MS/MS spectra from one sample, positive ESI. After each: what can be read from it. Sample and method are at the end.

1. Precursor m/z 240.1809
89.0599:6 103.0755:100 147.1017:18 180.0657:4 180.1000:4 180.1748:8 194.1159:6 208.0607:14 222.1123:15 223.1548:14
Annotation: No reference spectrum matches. No confident formula. Eluted at 225 s.

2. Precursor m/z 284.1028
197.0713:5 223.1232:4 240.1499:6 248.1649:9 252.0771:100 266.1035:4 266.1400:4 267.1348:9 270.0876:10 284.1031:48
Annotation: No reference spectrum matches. No confident formula. Eluted at 228 s.

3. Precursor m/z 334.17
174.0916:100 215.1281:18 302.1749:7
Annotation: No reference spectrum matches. No confident formula. Eluted at 250 s.

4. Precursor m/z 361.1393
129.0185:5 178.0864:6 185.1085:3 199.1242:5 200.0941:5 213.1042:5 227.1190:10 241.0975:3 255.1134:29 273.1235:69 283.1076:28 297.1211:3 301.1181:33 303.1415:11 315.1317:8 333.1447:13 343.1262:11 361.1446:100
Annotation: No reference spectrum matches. No confident formula. By mass alone: 129.0185 C5H5O4+. Eluted at 265 s.

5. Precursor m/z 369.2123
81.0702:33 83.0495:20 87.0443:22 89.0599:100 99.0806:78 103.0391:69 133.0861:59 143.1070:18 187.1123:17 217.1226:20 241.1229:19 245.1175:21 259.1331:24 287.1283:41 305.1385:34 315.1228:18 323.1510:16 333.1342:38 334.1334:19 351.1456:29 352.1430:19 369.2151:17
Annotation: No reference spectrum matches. No confident formula. By mass alone: 143.1070 C8H15O2+, 133.0861 C6H13O3+, 103.0391 C4H7O3+, 99.0806 C6H11O+, 89.0599 C4H9O2+, 87.0443 C4H7O2+, 83.0495 C5H7O+, 81.0702 C6H9+. Eluted at 275 s.

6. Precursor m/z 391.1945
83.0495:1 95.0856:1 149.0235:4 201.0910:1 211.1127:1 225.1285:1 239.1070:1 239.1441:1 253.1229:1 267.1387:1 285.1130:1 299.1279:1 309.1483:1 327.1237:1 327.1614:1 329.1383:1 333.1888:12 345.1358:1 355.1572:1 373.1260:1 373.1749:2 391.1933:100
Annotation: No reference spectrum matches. No confident formula. By mass alone: 95.0856 C7H11+, 83.0495 C5H7O+. Eluted at 276 s.

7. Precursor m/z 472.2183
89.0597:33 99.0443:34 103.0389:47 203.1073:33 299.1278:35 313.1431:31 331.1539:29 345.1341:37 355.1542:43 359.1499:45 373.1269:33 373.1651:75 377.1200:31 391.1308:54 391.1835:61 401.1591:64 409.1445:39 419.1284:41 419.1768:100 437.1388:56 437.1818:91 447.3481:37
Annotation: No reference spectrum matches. No confident formula. By mass alone: 103.0389 C4H7O3+, 99.0443 C5H7O2+, 89.0597 C4H9O2+. Eluted at 308 s.

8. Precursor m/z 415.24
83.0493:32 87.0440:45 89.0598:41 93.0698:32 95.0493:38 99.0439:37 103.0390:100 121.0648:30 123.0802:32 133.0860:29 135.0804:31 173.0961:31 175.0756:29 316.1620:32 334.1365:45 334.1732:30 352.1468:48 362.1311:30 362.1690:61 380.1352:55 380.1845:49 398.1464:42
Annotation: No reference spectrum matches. No confident formula. By mass alone: 135.0804 C9H11O+, 133.0860 C6H13O3+, 121.0648 C8H9O+, 103.0390 C4H7O3+, 99.0439 C5H7O2+, 95.0493 C6H7O+, 93.0698 C7H9+, 89.0598 C4H9O2+, 87.0440 C4H7O2+, 83.0493 C5H7O+. Eluted at 318 s.

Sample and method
Source given for the study: environmental samples
Instrument: Q Exactive
Material: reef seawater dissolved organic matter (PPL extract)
Extract: solid-phase extraction (PPL)
Setting: coral reef, Moorea
Title: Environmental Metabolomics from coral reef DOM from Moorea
